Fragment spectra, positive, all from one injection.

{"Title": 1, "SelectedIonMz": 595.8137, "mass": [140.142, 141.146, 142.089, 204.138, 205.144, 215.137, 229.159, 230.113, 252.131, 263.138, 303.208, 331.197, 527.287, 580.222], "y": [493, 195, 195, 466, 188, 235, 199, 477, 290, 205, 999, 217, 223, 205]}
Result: Fragments with one fitting formula: 140.142 C9H18N+. No confident formula. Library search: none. RT = 351 s

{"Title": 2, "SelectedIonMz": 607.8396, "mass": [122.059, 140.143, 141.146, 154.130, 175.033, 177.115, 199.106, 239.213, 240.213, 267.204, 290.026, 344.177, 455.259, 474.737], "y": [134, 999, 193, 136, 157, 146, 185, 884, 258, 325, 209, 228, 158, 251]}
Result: Fragments with one fitting formula: 140.143 C9H18N+. No confident formula. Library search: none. RT = 386 s

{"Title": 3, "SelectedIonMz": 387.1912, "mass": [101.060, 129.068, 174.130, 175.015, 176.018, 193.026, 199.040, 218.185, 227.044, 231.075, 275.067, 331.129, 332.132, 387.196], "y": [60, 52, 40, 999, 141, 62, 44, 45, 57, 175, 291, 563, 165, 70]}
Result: Best ion formula, uncertain: C19H32O6P+. Estimated probability 0.66. RT = 414 s.
Peaks: 101.060: C5H9O2+; 175.015: C6H8O4P+; 193.026: C6H10O5P+ (C13H22O lost); 199.040: C12H7O3+ (C7H25O3P lost); 275.067: C11H16O6P+ (C8H16 lost); 331.129: C15H24O6P+ (C4H8 lost); 387.196: C19H32O6P+ precursor
Structure candidates for C19H31O6P [M+H]+, most likely first: CC(C)(C)c1ccc(OP2(=O)OCC(CO)(CO)CO2)c(C(C)(C)C)c1 (in silico): 18%; none of these: 82%

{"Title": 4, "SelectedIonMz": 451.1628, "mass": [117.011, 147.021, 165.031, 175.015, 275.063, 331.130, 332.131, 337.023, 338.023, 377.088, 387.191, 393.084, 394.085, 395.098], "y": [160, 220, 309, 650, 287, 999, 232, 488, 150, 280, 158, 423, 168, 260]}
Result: Best ion formula, uncertain: C19H33O8P2+. Estimated probability 0.61. RT = 382 s.
Peaks: 147.021: C5H8O3P+; 165.031: C5H10O4P+; 175.015: C6H8O4P+; 275.063: C11H17O4P2+ (C8H16O4 lost); 337.023: C11H15O8P2+ (C8H18 lost); 393.084: C15H23O8P2+ (C4H10 lost)

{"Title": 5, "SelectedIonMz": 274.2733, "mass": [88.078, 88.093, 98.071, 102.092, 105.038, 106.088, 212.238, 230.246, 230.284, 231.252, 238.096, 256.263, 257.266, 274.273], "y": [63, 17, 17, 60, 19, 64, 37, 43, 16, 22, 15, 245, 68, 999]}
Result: Likely formula C16H35NO2 ([M+H]+, ion C16H36NO2+). Estimated probability 0.90. RT = 384 s.
Peaks: 102.092: C5H12NO+ (C11H24O lost); 106.088: C4H12NO2+ (C12H24 lost); 212.238: C14H30N+ (C2H6O2 lost); 256.263: C16H34NO+ (H2O lost); 274.273: C16H36NO2+ precursor
Structure candidates, most likely first: Lauryldiethanolamine, CCCCCCCCCCCCN(CCO)CCO as [M+H]+: 25%; Palmitic acid, CCCCCCCCCCCCCCCC(=O)O as [M+NH4]+: 8%; none of these: 67%

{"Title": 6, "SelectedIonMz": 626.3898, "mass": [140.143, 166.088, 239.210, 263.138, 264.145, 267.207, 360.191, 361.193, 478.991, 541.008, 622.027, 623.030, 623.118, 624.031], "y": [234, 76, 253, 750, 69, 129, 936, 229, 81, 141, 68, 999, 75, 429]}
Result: Best ion formula, uncertain: C34H52N5O6+. Estimated probability 0.58. RT = 378 s.
Peaks: 140.143: C9H18N+; 166.088: C9H12NO2+; 239.210: C14H27N2O+; 267.207: C15H27N2O2+

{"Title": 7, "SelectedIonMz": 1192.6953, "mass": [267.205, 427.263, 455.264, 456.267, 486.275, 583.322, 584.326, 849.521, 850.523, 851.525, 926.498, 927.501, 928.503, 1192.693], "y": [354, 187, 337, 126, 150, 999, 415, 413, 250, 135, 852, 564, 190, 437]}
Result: Best ion formula, uncertain: C60H94N11O14+. Estimated probability 0.59. RT = 383 s

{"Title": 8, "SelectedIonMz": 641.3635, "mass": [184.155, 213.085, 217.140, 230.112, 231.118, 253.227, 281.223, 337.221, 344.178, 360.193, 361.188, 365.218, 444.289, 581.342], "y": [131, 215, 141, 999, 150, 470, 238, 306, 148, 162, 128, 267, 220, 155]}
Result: Mass differences fit C2H4O2 to 581.342. No confident formula. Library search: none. RT = 371 s

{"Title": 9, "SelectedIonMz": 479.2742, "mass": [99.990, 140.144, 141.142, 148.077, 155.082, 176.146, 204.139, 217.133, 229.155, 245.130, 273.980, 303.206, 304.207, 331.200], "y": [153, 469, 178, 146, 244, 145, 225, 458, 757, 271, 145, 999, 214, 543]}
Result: Fragments with one fitting formula: 140.144 C9H18N+. Tentative formulas, best first: C25H39N2O7+ 0.09. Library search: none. RT = 371 s

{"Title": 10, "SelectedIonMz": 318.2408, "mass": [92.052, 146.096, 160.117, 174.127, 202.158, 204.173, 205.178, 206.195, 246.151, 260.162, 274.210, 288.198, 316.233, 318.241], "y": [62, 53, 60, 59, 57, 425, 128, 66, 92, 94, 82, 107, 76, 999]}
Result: Best ion formula, uncertain: C20H32NO2+. A better scan would help confirm this. Estimated probability 0.84. RT = 376 s.
Peaks: 146.096: C10H12N+ (C10H20O2 lost); 174.127: C12H16N+ (C8H16O2 lost); 202.158: C14H20N+ (C6H12O2 lost); 204.173: C14H22N+ (C6H10O2 lost); 246.151: C15H20NO2+ (C5H12 lost); 288.198: C18H26NO2+ (C2H6 lost); 318.241: C20H32NO2+ precursor

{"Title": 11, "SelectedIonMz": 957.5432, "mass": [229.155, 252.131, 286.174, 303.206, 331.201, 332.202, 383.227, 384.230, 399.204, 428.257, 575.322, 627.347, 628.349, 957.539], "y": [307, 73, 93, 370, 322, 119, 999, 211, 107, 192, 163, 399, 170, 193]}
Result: Likely formula C51H72N8O10 ([M+H]+, ion C51H73N8O10+). Estimated probability 0.78. RT = 372 s.
Peaks: 252.131: C7H18N5O5+; 957.539: C51H73N8O10+ precursor

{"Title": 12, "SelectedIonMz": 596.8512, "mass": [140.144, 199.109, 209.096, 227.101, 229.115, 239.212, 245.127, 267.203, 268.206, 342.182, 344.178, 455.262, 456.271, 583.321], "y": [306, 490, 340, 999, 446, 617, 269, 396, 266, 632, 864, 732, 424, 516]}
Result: Fragments with one fitting formula: 140.144 C9H18N+. No confident formula. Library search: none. RT = 379 s

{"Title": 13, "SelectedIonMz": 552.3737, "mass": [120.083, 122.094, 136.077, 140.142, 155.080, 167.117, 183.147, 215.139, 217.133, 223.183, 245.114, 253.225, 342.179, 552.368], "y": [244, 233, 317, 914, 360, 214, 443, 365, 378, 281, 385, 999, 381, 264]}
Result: No confident formula. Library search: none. RT = 351 s

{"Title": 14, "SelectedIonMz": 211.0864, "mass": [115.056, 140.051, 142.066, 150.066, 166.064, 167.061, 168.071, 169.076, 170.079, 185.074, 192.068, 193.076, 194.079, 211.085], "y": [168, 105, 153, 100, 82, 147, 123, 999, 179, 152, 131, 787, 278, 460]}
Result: [M+H]+ of C13H10N2O, probably 1-acetyl beta carboline, CC(=O)c1nccc2c1[nH]c1ccccc12. Class: Harmala alkaloids. Estimated probability 0.90. RT = 357 s.
Peaks: 115.056: C9H7+ (C4H4N2O lost); 140.051: C10H6N+ (C3H5NO lost); 142.066: C10H8N+ (C3H3NO lost); 166.064: C12H8N+ (CH3NO lost); 167.061: C11H7N2+ (C2H4O lost); 169.076: C11H9N2+ (C2H2O lost); 185.074: C11H9N2O+ (C2H2 lost); 193.076: C13H9N2+ (H2O lost); 211.085: C13H11N2O+ precursor
Structure candidates for C13H10N2O [M+H]+, most likely first: 1-acetyl beta carboline, CC(=O)c1nccc2c1[nH]c1ccccc12: 90%; none of these: 10%

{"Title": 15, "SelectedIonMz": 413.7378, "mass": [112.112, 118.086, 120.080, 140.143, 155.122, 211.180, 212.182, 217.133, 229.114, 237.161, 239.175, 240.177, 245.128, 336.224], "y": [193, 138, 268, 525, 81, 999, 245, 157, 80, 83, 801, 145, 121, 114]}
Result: Fragments with one fitting formula: 140.143 C9H18N+, 118.086 C5H12NO2+, 112.112 C7H14N+. No confident formula. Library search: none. RT = 352 s

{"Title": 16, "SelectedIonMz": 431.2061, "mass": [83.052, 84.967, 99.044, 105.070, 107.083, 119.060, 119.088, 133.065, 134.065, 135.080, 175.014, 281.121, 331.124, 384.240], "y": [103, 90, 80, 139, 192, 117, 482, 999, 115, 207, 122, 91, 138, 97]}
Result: Best ion formula, uncertain: C24H31O7+. Estimated probability 0.85. RT = 415 s.
Peaks: 99.044: C5H7O2+; 105.070: C8H9+; 133.065: C9H9O+; 135.080: C9H11O+; 281.121: C18H17O3+ (C6H14O4 lost)

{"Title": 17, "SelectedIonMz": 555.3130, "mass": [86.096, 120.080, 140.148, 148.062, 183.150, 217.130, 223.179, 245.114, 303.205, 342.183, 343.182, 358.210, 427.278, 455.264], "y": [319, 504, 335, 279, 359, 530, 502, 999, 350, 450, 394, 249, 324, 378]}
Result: Fragments with one fitting formula: 86.096 C5H12N+. Often a marker: 86.096 (leucine or isoleucine immonium); isomers are possible. No confident formula. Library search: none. RT = 360 s

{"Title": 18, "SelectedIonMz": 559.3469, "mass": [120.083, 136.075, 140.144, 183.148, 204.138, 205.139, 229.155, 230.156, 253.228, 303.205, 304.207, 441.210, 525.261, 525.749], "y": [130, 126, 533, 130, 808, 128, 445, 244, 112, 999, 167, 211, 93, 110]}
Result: Best ion formula, uncertain: C30H47N4O6+. Estimated probability 0.51. RT = 353 s.
Peaks: 140.144: C9H18N+; 204.138: C13H18NO+; 229.155: C11H21N2O3+; 230.156: C15H20NO+; 253.228: C15H29N2O+

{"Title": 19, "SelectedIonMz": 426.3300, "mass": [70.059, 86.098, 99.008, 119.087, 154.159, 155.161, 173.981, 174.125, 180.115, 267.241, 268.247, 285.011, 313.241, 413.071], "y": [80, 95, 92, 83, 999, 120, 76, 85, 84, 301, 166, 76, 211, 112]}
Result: Fragments with one fitting formula: 154.159 C10H20N+, 99.008 C4H3O3+, 86.098 C5H12N+. No confident formula. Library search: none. RT = 420 s

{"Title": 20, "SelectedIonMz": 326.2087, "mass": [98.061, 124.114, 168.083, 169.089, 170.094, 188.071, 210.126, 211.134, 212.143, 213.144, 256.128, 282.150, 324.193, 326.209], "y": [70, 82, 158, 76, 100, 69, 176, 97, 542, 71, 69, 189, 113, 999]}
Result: Fragments with one fitting formula: 124.114 C8H14N+. Tentative formulas, best first: C21H28NO2+ 0.21. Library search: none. RT = 357 s

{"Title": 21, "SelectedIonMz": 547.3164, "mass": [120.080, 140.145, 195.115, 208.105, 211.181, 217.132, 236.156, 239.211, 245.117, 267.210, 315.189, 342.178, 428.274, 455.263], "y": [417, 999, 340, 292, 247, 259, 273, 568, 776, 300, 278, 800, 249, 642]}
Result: Fragments with one fitting formula: 140.145 C9H18N+. No confident formula. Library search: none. RT = 368 s

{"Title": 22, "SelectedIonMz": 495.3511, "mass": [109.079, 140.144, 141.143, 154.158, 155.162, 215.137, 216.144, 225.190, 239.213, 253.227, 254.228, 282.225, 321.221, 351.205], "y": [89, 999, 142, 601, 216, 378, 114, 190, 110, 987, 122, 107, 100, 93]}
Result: Fragments with one fitting formula: 154.158 C10H20N+, 140.144 C9H18N+. No confident formula. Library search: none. RT = 366 s

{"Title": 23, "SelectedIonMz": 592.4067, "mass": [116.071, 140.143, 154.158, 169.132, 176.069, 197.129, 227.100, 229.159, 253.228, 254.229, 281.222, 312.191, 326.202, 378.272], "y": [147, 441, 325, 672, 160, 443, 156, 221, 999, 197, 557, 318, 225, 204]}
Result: Fragments with one fitting formula: 154.158 C10H20N+, 140.143 C9H18N+, 116.071 C5H10NO2+. No confident formula. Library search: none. RT = 366 s

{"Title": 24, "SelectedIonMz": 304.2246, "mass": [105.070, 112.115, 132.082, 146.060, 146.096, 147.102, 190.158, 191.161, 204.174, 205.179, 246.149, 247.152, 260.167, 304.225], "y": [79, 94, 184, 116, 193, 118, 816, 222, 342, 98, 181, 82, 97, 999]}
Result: Tentative formulas, best first: C19H30NO2+ 0.20. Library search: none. RT = 356 s

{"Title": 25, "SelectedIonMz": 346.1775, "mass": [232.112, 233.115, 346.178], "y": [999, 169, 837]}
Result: Best ion formula, uncertain: C23H24NO2+. A better scan would help confirm this. Estimated probability 0.72. RT = 362 s.
Peaks: 232.112: C17H14N+ (C6H10O2 lost); 346.178: C23H24NO2+ precursor

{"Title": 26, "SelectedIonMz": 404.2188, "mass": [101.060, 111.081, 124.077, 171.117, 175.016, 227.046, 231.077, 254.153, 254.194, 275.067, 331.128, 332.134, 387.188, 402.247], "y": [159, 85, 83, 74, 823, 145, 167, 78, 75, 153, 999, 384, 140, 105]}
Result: Best ion formula, uncertain: C19H35NO6P+. Estimated probability 0.64. RT = 418 s.
Peaks: 101.060: C5H9O2+; 111.081: C7H11O+; 171.117: C13H15+; 175.016: C6H8O4P+; 231.077: C10H16O4P+ (C9H19NO2 lost); 254.194: C18H24N+ (CH11O6P lost); 275.067: C11H16O6P+ (C8H19N lost); 331.128: C15H24O6P+ (C4H11N lost)
Structure candidates for C19H31O6P [M+NH4]+, most likely first: CC(C)(C)c1ccc(OP2(=O)OCC(CO)(CO)CO2)c(C(C)(C)C)c1 (in silico): 16%; none of these: 84%

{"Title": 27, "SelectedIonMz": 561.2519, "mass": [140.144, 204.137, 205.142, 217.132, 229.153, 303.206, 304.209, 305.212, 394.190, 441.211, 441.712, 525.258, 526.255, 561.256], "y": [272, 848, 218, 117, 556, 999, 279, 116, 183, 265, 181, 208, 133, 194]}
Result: Fragments with one fitting formula: 140.144 C9H18N+. No confident formula. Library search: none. RT = 351 s

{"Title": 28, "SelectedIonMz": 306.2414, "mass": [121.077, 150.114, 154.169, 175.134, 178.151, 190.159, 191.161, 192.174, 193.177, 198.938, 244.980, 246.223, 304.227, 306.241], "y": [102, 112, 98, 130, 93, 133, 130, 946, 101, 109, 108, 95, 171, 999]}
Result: Best ion formula, uncertain: C19H32NO2+. Estimated probability 0.69. RT = 370 s.
Peaks: 190.159: C13H20N+ (C6H12O2 lost); 192.174: C13H22N+ (C6H10O2 lost); 246.223: C17H28N+ (C2H4O2 lost); 306.241: C19H32NO2+ precursor

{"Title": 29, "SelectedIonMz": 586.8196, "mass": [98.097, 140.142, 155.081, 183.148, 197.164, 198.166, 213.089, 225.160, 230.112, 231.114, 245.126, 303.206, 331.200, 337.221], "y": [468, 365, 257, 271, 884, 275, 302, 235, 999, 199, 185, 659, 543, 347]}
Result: Fragments with one fitting formula: 98.097 C6H12N+. No confident formula. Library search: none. RT = 348 s

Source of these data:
Organism: Staphylococcus aureus
Acquired on: maxis
Preparation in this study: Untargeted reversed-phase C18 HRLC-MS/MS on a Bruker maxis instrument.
Medium: RPMI
Study: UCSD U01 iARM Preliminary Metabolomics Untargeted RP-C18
Tags: UCSD U01
